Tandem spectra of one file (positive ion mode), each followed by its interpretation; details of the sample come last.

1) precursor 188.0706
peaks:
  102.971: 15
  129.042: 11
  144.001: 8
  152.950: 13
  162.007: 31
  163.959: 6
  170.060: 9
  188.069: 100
The ion is C11H10NO2+. This scan alone may not settle the call. Retention 69 s.

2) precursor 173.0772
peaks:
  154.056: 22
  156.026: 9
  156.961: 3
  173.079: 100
Ion formula probably C6H14NaO4+. This ion alone may not settle the call. Retention 73 s.

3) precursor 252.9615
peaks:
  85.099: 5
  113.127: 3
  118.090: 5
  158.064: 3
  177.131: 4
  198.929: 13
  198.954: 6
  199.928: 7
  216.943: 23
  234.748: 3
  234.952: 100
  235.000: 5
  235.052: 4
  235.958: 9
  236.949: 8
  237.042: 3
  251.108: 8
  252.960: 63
Likely inorganic or metal-containing ion. (p = 0.80). Retention 75 s.

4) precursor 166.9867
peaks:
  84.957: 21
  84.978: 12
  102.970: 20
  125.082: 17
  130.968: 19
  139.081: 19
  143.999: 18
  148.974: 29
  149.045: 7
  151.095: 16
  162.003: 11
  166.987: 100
Likely inorganic or metal-containing ion. This scan alone may not settle the call. (p = 0.71). Retention 75 s.

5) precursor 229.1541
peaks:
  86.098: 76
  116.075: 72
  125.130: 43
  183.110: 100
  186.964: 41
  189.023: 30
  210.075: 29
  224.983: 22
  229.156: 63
The ion is C11H21N2O3+. This scan alone may not settle the call. Some main peaks are unassigned, so the spectrum may be mixed. Retention 79 s.

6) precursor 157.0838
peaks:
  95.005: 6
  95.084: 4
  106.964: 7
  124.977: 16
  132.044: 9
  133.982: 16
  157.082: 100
Ion formula probably C6H14NaO3+. This scan alone may not settle the call. Retention 82 s.

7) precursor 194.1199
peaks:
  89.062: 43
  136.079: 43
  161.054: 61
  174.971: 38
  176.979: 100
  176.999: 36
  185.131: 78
Likely inorganic or metal-containing ion. This scan alone may not settle the call. (p = 0.78). Retention 82 s.

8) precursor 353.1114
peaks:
  175.026: 6
  219.062: 3
  237.059: 4
  237.089: 3
  257.891: 4
  258.927: 2
  263.081: 20  # C16H11N2O2+ (loss of C3H6O3)
  264.082: 6
  290.900: 6
  307.107: 100  # C18H15N2O3+ (loss of CH2O2)
  307.154: 3
  308.110: 15
  308.905: 2
  309.090: 3
  309.118: 4
  325.069: 2
  344.852: 3
  353.114: 6  # C19H17N2O5+ (precursor)
Ion formula probably C19H17N2O5+. This scan alone may not settle the call. (p = 0.73). Retention 85 s.

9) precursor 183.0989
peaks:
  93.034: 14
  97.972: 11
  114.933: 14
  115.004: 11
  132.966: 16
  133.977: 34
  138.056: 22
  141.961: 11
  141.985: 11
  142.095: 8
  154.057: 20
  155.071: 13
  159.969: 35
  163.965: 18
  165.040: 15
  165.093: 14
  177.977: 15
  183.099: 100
Likely inorganic or metal-containing ion. This scan alone may not settle the call. (p = 0.78). Retention 85 s.

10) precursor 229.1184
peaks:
  84.046: 22  # C4H6NO+ (loss of C6H11NO3)
  116.071: 73  # C5H10NO2+ (loss of C5H7NO2)
  118.089: 29
  153.125: 23
  159.981: 17
  177.126: 16
  182.936: 18
  183.115: 46  # C9H15N2O2+ (loss of CH2O2)
  184.122: 14
  212.164: 11
  213.990: 17
  229.117: 100  # C10H17N2O4+ (precursor)
Tentatively Pyroglutamylvaline, CC(C)C(NC(=O)C1CCC(=O)N1)C(=O)O or a related isomer (C10H16N2O4, [M+H]+). Class: Carboxylic acids and derivatives. (p = 0.54). Retention 87 s.
Structure candidates for C10H16N2O4 [M+H]+, most likely first: Pyroglutamylvaline, CC(C)C(NC(=O)C1CCC(=O)N1)C(=O)O (0.22); Hydroxyprolyl-Proline, O=C(O)C1CCCN1C(=O)C1CC(O)CN1 (0.05); other (0.73)

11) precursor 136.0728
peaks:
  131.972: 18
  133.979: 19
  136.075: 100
Ion formula probably C6H11NNaO+. This ion alone may not settle the call. Retention 88 s.

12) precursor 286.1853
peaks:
  85.101: 16  # C6H13+
  87.042: 22  # C4H7O2+ (loss of C7H21NO5)
  88.038: 16
  95.085: 12  # C7H11+ (loss of C4H17NO7)
  133.144: 17
  181.105: 20
  185.124: 13
  192.080: 20
  202.106: 17  # C9H16NO4+ (loss of C2H12O3)
  207.123: 19  # C9H19O5+ (loss of C2H9NO2)
  219.957: 22
  230.038: 14
  230.934: 14
  260.958: 13
  267.197: 13
  269.160: 100  # C11H25O7+ (loss of NH3)
  269.960: 17
  270.165: 28
Ion C11H28NO7+, likely [M+NH4]+ of C11H24O7; structure open. This scan alone may not settle the call. (p = 0.92). Retention 91 s.
Structure candidates for C11H24O7 [M+NH4]+, most likely first: 1,3-bis[2-(2-hydroxyethoxy)ethoxy]propan-2-ol, OCCOCCOCC(O)COCCOCCO (0.24); OCCOCC(CO)(COCCO)COCCO (0.09); COCC(O)COCC(O)COCC(O)COC (0.04); COCC(CO)(CO)COCC(CO)(CO)CO (0.04); OCCOCCOCCOCC(CO)(CO)CO (0.03); other (0.56)

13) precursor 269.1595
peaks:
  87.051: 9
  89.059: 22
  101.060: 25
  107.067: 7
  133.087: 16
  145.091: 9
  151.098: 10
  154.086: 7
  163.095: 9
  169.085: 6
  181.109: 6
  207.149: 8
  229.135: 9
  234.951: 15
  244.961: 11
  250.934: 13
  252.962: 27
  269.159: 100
Ion formula probably C11H25O7+. This scan alone may not settle the call. Retention 91 s.

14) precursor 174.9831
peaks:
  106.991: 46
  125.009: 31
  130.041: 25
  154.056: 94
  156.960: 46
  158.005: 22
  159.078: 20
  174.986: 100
Likely inorganic or metal-containing ion. This scan alone may not settle the call. (p = 0.78). Retention 93 s.

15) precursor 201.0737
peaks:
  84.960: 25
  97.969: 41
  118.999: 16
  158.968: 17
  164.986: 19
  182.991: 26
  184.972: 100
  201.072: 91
Likely inorganic or metal-containing ion. This scan alone may not settle the call. (p = 0.75). Retention 94 s.

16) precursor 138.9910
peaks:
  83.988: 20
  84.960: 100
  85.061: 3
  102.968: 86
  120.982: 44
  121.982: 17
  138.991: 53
Likely calcium adduct ion: CaCH7O5+. (p = 0.79). Retention 95 s.

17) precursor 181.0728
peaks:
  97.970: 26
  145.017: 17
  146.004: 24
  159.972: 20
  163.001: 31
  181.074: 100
The ion is C7H9N4O2+. This scan alone may not settle the call. Some main peaks are unassigned, so the spectrum may be mixed. Retention 98 s.

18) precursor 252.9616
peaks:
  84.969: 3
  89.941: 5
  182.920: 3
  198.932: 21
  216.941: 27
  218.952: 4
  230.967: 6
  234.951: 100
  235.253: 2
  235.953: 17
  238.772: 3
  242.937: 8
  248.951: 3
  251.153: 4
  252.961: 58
Likely inorganic or metal-containing ion. (p = 0.80). Retention 101 s.

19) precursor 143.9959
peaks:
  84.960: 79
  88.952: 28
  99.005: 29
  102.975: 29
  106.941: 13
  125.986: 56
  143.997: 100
Likely inorganic or metal-containing ion. (p = 0.80). Retention 105 s.

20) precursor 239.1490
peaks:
  89.060: 68  # C4H9O2+ (*CCOCCO)
  133.087: 51  # C6H13O3+ (*CCOCCOCCO)
  151.098: 22  # C6H15O4+ (*OCCOCCOCCO)
  157.064: 3
  177.120: 7
  177.139: 5
  182.934: 5
  195.120: 10
  199.946: 19
  200.944: 16
  220.224: 6
  239.147: 100  # C10H23O6+ (precursor)
[M+H]+ of C10H22O6, probably pentaethylene glycol, OCCOCCOCCOCCOCCO. Class: Organooxygen compounds. This scan alone may not settle the call. (p = 0.86). Retention 108 s.
Structure candidates for C10H22O6 [M+H]+, most likely first: pentaethylene glycol, OCCOCCOCCOCCOCCO (0.86); other (0.14)

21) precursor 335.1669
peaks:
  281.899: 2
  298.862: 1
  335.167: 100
Ion formula probably C13H28NaO8+. This ion alone may not settle the call. Retention 108 s.

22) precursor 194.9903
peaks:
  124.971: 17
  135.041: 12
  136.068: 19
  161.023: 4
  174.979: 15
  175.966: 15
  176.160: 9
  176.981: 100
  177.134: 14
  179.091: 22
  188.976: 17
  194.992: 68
Likely inorganic or metal-containing ion. (p = 0.80). Retention 112 s.

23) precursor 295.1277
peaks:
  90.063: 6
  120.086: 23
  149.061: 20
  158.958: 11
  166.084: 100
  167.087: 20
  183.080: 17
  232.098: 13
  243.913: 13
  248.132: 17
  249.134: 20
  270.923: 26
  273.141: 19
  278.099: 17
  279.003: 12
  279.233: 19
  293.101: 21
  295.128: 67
Tentatively Glutamylphenylalanine, NC(CCC(=O)NC(Cc1ccccc1)C(=O)O)C(=O)O (C14H18N2O5, [M+H]+). Retention 112 s.

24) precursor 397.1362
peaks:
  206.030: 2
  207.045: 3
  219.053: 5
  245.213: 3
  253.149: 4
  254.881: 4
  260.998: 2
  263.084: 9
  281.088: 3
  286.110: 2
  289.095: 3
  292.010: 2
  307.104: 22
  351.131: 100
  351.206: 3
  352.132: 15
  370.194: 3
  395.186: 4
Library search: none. Tentative formulas, best first: C21H21N2O6+, score 0.09. Mass differences fit CH2O2 to 351.131. Retention 114 s.

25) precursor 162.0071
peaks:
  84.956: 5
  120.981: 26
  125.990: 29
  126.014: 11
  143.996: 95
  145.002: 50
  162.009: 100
Likely inorganic or metal-containing ion. (p = 0.80). Retention 119 s.

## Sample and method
Sample origin: Homo sapiens
Instrument: maXis
Clinical group: healthy
Material: facial skin swab
Method: C18 reverse phase, ESI positive, maXis
Extract: ethanol-water 1:1
Data set: Shiseido skin samples
Accession: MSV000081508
